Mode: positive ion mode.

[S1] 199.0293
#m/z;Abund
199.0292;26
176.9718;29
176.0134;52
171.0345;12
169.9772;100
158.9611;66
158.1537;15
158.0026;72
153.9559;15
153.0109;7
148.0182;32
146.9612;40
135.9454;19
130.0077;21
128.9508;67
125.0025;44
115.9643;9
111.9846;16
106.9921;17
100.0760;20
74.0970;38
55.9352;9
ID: Likely iron adduct ion: FeC7H13NO2+. Estimated probability 0.97. Elutes at 13.0 min.

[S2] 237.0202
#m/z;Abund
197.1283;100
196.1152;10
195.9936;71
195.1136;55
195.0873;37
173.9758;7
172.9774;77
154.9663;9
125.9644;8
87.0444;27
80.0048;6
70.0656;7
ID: Reads as metal adduct ion. Estimated probability 0.66. Elutes at 13.0 min.

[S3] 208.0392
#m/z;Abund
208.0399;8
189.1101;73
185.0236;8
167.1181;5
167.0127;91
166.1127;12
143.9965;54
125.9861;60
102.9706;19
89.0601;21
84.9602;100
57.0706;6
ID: Likely calcium adduct ion: CaC7H10N3O2+. Estimated probability 0.59. Elutes at 13.1 min.

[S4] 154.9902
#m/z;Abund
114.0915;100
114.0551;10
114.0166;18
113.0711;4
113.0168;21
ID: Unknown. Elutes at 13.1 min.

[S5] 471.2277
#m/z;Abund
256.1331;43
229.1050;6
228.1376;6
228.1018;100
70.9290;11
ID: Best ion formula, uncertain: C29H31N2O4+. Estimated probability 0.73. Elutes at 13.1 min.

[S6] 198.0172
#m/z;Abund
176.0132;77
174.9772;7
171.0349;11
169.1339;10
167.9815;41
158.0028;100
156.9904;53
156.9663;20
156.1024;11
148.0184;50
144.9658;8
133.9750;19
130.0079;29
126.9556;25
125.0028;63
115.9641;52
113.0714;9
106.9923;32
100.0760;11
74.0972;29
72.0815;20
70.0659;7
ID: Unassigned. Elutes at 13.1 min.

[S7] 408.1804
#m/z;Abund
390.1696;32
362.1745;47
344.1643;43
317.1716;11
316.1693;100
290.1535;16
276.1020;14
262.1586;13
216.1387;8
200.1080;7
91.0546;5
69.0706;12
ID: Best ion formula, uncertain: C24H26NO5+. Estimated probability 0.59. Elutes at 13.1 min.

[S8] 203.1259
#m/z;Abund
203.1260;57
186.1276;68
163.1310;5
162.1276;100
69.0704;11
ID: Unassigned. Elutes at 13.1 min.

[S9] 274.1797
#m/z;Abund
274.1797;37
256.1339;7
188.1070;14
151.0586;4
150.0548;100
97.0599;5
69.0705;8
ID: Likely formula C17H23NO2 ([M+H]+, ion C17H24NO2+). Estimated probability 0.86. Elutes at 13.1 min.
Structure candidates for C17H23NO2 [M+H]+, most likely first: 7-Hydroxylbenzastatin J, CC(C)=CCCC(C)=CCc1cc(C(=O)O)ccc1N, p=0.20; not listed, p=0.80

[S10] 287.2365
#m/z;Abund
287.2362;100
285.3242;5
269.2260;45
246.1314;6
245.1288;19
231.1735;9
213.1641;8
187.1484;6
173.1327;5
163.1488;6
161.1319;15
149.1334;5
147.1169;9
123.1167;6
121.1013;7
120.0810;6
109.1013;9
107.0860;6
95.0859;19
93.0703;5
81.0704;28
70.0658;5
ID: Mass differences fit H2O to 269.2260, C4H8 to 231.1735. By mass alone: 161.1319 C12H17+, 147.1169 C11H15+, 123.1167 C9H15+, 121.1013 C9H13+, 109.1013 C8H13+, 107.0860 C8H11+, 95.0859 C7H11+, 81.0704 C6H9+. Elutes at 13.2 min.

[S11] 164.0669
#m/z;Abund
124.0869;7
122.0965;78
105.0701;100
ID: By mass alone: 105.0701 C8H9+. Elutes at 13.2 min.

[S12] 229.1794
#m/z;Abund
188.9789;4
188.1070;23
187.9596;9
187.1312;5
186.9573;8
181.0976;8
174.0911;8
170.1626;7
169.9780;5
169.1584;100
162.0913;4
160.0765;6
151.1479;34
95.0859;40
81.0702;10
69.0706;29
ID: Likely formula C13H24O3 ([M+H]+, ion C13H25O3+). Estimated probability 0.71. Elutes at 13.2 min.
Structure candidates for C13H24O3 [M+H]+, most likely first: 2-acetoxy-5-undecanone, CCCCCCC(=O)CCC(C)OC(C)=O, p=0.13; 2-oxoundecyl acetate, CCCCCCCCCC(=O)COC(C)=O, p=0.08; 8-oxoundecan-2-yl acetate, CCCC(=O)CCCCCC(C)OC(C)=O, p=0.06; not listed, p=0.73

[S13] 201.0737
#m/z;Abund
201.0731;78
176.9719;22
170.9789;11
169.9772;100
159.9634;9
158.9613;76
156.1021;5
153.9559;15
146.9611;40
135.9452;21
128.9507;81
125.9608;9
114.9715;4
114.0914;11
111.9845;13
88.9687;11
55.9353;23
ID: Reads as inorganic or metal-containing ion. Estimated probability 0.80. Elutes at 13.2 min.

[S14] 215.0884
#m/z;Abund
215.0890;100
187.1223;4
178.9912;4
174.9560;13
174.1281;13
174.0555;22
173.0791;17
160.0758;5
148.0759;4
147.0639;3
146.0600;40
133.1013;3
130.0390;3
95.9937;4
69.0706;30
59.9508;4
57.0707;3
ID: By mass alone: 69.0706 C5H9+, 57.0707 C4H9+. Elutes at 13.2 min.

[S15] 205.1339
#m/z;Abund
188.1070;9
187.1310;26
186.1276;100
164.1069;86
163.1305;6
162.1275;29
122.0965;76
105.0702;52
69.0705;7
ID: Ion formula C12H17N2O+; adduct and structure open. Estimated probability 1.00. Elutes at 13.2 min.

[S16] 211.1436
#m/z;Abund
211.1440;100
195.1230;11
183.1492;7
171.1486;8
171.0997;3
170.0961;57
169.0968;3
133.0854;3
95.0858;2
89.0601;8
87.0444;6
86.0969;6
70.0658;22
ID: Ion formula C11H19N2O2+; adduct and structure open. Elutes at 13.2 min.

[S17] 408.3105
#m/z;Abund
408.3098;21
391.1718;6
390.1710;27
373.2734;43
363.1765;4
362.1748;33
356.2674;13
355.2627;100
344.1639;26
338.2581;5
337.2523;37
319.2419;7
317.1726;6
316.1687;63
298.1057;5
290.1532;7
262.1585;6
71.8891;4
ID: Likely formula C24H38O4 ([M+NH4]+, ion C24H42NO4+). Estimated probability 0.87. Elutes at 13.2 min.
Structure candidates for C24H38O4 [M+NH4]+, most likely first: 3a,7k-chenodeoxy-cholic-acid, CC(CCC(=O)O)C1CCC2C3C(=O)CC4CC(O)CCC4(C)C3CCC12C, p=0.30; 7alpha-hydroxy-3-oxo-5beta-cholan-24-oate, CC(CCC(=O)O)C1CCC2C3C(O)CC4CC(=O)CCC4(C)C3CCC12C, p=0.14; Apocholic acid, CC(CCC(=O)O)C1CCC2=C3CCC4CC(O)CCC4(C)C3CC(O)C21C, p=0.06; CC(CCC(=O)O)C1CCC2C3CC(=O)C4CC(O)CCC4(C)C3CCC12C, p=0.04; not listed, p=0.46

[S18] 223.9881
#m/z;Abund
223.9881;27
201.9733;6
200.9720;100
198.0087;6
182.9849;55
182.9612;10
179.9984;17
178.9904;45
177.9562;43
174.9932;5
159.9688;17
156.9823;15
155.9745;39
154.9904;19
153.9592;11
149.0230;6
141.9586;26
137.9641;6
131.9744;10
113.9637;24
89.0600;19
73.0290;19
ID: Reads as inorganic or metal-containing ion. Estimated probability 0.80. Elutes at 13.2 min.

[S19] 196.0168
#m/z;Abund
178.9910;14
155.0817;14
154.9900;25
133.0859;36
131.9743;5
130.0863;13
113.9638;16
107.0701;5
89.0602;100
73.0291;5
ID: Mass differences fit NH3 to 178.9910. Elutes at 13.3 min.

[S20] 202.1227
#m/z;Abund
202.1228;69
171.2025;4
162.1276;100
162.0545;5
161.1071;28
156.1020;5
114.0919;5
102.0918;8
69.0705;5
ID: Best ion formula, uncertain: C13H16NO+. Estimated probability 0.68. Elutes at 13.3 min.

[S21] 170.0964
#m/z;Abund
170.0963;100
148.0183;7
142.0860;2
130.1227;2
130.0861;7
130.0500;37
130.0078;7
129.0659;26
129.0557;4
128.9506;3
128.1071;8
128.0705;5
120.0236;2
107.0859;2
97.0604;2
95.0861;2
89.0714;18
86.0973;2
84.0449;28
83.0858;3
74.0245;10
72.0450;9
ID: Best ion formula, uncertain: C12H12N+. Some main peaks are unassigned, so the spectrum may be mixed. Elutes at 13.3 min.

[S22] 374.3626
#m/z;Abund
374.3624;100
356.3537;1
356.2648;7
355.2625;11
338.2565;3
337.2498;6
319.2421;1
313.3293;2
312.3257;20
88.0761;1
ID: Best ion formula, uncertain: C22H48NO3+. Elutes at 13.3 min.

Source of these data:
Listed for the study as a whole: Maribacter ulvicola strain DSM 15366, Algoriphagus sp. PR1, Zobellia uliginosa, Labrenzia sp. 011
Extract: SPE with methanol steps (20, 50, 100%)
Medium: marine broth
Title: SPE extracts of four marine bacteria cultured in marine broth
